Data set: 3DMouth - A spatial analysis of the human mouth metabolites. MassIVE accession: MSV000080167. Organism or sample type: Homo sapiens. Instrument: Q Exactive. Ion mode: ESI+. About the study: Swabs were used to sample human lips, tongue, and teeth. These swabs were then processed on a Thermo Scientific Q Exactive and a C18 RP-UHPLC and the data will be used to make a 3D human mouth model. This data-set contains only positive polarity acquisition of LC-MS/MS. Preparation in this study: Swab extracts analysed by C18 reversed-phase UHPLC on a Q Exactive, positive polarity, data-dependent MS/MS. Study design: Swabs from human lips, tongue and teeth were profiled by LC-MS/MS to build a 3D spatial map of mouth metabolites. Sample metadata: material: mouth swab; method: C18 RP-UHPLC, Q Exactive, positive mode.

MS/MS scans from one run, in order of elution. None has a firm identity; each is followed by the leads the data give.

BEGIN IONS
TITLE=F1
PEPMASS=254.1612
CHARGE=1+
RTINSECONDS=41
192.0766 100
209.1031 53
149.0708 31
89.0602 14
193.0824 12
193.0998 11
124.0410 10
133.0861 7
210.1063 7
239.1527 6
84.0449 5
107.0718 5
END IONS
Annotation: Tentative composition C10H24NO6+. The call may need more than this one scan. Much of the strong signal is not assigned to this ion.

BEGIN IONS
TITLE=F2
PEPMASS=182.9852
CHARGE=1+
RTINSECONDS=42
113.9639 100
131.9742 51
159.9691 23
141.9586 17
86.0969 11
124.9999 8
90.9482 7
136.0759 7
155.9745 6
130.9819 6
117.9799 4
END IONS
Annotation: Reads as inorganic or metal-containing ion.

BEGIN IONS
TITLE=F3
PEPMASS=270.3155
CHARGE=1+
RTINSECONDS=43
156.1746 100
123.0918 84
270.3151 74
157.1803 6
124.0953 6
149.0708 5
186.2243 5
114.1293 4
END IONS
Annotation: The ion is C18H40N+. Class: Organonitrogen compounds. This scan alone may not settle the call.
Fragment ions: 156.1746 C10H22N+ | 270.3151 precursor

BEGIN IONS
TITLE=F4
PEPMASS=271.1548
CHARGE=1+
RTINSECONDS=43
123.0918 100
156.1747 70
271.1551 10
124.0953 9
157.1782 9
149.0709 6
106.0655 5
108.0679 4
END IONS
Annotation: Tentative composition C15H19N4O+.
Fragment ions: 106.0655 C7H8N+ | 123.0918 C7H11N2+ | 149.0709 C8H9N2O+ | 271.1551 precursor
Chance of each structure for C15H18N4O [M+H]+: 45% 1,3-bis(5-amino-2-methylphenyl)urea, Cc1ccc(N)cc1NC(=O)Nc1cc(N)ccc1C | 5% 1,3-bis(3-amino-4-methylphenyl)urea, Cc1ccc(NC(=O)Nc2ccc(C)c(N)c2)cc1N | 3% 1,3-bis(3-amino-2-methylphenyl)urea, Cc1c(N)cccc1NC(=O)Nc1cccc(N)c1C | 47% none of these

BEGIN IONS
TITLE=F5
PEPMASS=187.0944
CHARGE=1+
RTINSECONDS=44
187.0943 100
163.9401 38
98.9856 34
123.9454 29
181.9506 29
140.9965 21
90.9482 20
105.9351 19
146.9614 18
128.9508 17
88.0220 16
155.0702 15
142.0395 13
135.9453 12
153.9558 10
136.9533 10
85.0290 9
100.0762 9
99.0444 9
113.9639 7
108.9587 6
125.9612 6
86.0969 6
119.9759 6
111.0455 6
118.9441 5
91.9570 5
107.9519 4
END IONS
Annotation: Reads as inorganic or metal-containing ion. This scan alone may not settle the call.

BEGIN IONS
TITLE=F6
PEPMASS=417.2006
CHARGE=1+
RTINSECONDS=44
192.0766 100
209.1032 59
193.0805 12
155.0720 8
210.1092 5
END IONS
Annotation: Tentative composition C18H25N8O4+. Another ion of the same compound would help confirm this.
Fragment ions: 192.0766 C9H10N3O2+ | 209.1032 C9H13N4O2+

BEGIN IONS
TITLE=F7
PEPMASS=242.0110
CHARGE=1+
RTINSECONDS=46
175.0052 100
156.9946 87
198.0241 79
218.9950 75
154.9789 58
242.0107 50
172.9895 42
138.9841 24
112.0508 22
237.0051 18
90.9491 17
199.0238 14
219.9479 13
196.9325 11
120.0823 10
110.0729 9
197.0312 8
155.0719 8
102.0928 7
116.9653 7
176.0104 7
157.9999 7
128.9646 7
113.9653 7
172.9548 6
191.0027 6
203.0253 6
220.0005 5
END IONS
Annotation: Probably not a sample metabolite as such: iron adduct ion, FeC8H12NO4+.

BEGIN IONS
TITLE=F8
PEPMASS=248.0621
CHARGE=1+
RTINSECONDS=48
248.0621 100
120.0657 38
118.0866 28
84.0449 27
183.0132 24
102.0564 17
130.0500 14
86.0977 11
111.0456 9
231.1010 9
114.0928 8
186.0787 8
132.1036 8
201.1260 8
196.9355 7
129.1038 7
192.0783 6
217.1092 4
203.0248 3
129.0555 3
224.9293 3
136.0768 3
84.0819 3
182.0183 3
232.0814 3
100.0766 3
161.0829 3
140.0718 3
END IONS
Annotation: No confident match or formula.
